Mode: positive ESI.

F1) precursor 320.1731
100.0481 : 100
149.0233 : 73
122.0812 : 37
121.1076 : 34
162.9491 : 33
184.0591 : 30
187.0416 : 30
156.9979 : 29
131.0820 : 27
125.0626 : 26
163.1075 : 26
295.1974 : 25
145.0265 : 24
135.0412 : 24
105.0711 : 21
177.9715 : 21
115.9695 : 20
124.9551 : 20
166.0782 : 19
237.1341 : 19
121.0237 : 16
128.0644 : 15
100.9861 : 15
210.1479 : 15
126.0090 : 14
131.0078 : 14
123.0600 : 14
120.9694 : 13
By mass alone: 131.0820 C5H11N2O2+, 122.0812 C4H12NO3+. No confident formula. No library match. Elutes at 37.4 min.

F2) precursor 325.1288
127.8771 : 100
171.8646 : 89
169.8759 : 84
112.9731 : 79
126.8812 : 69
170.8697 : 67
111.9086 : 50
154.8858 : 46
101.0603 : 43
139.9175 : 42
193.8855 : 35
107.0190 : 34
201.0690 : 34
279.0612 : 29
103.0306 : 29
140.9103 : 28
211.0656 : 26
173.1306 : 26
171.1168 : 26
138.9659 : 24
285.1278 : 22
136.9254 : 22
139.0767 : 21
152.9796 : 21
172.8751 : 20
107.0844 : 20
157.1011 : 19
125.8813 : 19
By mass alone: 101.0603 C5H9O2+. No confident formula. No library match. Elutes at 37.4 min.

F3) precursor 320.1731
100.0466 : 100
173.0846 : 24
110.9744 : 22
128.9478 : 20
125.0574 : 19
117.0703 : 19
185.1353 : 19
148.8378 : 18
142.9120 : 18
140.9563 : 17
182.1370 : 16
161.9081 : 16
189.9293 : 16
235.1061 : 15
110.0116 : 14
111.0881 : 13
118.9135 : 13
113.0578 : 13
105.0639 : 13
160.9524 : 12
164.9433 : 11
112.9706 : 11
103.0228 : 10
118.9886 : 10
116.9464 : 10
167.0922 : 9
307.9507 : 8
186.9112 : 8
By mass alone: 167.0922 C6H15O5+, 117.0703 C9H9+. No confident formula. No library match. Elutes at 37.6 min.

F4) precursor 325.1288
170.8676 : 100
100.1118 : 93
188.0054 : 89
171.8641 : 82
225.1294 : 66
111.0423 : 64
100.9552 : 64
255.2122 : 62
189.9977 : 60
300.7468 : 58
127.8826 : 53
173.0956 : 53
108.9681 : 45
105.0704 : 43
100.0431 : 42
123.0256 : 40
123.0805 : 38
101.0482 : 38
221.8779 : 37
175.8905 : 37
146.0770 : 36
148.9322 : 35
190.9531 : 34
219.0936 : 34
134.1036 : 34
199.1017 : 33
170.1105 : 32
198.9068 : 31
By mass alone: 123.0805 C8H11O+, 105.0704 C8H9+. No confident formula. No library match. Elutes at 37.6 min.

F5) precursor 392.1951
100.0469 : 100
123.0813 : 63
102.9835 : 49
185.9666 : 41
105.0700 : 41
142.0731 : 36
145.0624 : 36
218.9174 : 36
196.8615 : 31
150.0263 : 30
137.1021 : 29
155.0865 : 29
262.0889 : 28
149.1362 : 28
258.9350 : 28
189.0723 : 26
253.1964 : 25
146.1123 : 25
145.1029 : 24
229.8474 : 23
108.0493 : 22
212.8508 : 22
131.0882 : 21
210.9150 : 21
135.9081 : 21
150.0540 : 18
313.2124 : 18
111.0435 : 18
By mass alone: 155.0865 C12H11+, 123.0813 C8H11O+, 105.0700 C8H9+. No confident formula. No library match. Elutes at 37.7 min.

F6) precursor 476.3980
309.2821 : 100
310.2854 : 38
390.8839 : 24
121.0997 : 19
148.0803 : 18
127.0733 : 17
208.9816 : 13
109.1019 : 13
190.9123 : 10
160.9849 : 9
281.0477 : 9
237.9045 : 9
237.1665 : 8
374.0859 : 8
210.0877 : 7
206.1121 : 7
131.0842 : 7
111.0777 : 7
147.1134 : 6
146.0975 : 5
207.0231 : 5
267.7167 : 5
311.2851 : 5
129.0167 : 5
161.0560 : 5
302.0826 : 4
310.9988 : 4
By mass alone: 147.1134 C6H15N2O2+, 146.0975 C10H12N+, 109.1019 C8H13+. No confident formula. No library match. Elutes at 37.8 min.

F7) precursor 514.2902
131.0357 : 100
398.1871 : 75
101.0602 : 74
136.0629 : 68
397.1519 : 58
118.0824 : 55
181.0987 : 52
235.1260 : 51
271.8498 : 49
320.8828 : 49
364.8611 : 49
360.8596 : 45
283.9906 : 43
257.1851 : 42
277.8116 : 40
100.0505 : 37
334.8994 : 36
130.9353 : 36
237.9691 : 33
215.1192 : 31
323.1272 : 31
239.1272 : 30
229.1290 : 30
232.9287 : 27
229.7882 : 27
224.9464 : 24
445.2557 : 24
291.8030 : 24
By mass alone: 101.0602 C5H9O2+, 100.0505 C3H6N3O+. No confident formula. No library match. Elutes at 37.8 min.

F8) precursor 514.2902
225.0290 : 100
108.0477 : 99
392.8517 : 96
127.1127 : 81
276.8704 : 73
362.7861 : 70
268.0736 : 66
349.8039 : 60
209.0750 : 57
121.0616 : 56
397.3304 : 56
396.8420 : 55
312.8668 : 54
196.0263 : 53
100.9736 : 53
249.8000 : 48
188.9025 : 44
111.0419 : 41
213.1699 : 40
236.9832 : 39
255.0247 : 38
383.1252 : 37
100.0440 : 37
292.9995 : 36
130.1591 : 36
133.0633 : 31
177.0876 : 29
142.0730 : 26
By mass alone: 130.1591 C8H20N+, 127.1127 C8H15O+. No confident formula. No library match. Elutes at 38.0 min.

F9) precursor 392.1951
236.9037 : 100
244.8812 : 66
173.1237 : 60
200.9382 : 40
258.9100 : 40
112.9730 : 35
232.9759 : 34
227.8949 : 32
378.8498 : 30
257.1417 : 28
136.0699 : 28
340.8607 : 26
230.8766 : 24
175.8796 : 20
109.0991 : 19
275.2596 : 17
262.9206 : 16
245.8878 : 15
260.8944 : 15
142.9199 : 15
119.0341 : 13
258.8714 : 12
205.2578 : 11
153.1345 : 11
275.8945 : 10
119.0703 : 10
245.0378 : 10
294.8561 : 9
By mass alone: 119.0703 C5H11O3+, 119.0341 C4H7O4+. No confident formula. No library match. Elutes at 38.1 min.

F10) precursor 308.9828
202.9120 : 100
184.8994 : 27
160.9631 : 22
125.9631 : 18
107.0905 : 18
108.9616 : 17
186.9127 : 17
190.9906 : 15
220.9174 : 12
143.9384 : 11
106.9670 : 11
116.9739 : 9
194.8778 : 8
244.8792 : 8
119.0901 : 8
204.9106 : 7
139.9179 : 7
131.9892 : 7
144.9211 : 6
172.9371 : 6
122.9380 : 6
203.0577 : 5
Likely inorganic or metal-containing ion. Elutes at 38.3 min.

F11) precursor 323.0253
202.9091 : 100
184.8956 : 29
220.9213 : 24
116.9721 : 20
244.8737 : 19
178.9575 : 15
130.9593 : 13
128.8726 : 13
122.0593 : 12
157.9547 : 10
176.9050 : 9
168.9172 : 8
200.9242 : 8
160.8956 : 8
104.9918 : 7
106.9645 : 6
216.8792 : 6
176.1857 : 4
Likely inorganic or metal-containing ion. Elutes at 38.3 min.

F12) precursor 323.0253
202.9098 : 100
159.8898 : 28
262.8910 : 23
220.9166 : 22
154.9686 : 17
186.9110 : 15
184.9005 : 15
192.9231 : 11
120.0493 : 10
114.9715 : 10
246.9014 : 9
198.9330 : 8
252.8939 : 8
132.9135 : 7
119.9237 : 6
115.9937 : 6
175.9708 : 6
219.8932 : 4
Likely inorganic or metal-containing ion. Elutes at 38.4 min.

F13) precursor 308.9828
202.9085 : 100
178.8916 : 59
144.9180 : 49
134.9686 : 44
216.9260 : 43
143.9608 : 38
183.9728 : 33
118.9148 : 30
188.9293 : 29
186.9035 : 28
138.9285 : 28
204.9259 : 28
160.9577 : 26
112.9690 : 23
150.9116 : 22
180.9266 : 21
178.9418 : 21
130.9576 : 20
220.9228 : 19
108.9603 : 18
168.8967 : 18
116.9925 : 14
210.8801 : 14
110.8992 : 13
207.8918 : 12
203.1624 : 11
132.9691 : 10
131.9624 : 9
Likely inorganic or metal-containing ion. Elutes at 38.5 min.

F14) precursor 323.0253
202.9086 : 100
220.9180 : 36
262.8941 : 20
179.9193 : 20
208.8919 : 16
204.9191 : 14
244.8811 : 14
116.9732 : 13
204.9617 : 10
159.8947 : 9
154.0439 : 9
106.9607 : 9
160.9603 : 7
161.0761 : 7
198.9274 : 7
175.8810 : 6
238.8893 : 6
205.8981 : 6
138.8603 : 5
Likely inorganic or metal-containing ion. Elutes at 38.5 min.

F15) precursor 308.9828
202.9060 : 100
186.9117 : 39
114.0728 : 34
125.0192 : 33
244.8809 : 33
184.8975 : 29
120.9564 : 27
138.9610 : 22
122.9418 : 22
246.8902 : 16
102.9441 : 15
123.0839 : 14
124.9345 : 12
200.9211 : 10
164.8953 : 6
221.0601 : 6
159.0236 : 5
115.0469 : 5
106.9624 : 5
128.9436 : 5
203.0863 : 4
Likely inorganic or metal-containing ion. Elutes at 38.6 min.

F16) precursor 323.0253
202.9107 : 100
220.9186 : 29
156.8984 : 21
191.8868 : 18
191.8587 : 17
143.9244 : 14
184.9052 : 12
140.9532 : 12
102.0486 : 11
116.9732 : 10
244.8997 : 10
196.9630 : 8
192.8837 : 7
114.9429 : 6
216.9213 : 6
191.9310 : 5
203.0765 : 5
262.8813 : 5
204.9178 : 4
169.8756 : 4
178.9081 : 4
Likely inorganic or metal-containing ion. Elutes at 38.6 min.

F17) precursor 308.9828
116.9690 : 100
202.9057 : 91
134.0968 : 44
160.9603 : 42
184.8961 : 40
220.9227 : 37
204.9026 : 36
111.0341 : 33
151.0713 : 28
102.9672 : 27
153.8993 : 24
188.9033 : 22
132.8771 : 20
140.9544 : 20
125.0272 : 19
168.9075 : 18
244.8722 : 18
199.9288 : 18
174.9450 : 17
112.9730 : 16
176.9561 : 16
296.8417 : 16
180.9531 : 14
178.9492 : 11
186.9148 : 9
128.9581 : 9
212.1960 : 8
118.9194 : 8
Likely inorganic or metal-containing ion. Elutes at 38.7 min.

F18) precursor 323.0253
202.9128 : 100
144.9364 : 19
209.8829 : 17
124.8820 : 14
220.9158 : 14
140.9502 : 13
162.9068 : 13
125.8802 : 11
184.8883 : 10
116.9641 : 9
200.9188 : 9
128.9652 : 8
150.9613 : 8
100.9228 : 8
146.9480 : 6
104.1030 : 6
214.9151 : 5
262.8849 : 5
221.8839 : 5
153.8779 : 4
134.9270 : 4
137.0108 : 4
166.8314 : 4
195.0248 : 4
Likely inorganic or metal-containing ion. Elutes at 38.7 min.

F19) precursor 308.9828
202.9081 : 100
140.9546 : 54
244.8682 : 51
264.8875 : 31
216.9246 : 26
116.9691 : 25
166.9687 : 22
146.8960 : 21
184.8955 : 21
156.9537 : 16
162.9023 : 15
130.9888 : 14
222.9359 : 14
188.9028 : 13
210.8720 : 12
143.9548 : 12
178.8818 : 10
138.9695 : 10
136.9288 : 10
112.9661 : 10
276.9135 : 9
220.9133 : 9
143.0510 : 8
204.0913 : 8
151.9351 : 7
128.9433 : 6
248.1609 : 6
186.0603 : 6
Likely inorganic or metal-containing ion. Elutes at 38.7 min.

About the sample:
Listed for the study as a whole: Human, Rat, Mouse, Monkey
Acquired on: 6530 QTOF/MS
Time: 4 h
Material: liver microsomes
Data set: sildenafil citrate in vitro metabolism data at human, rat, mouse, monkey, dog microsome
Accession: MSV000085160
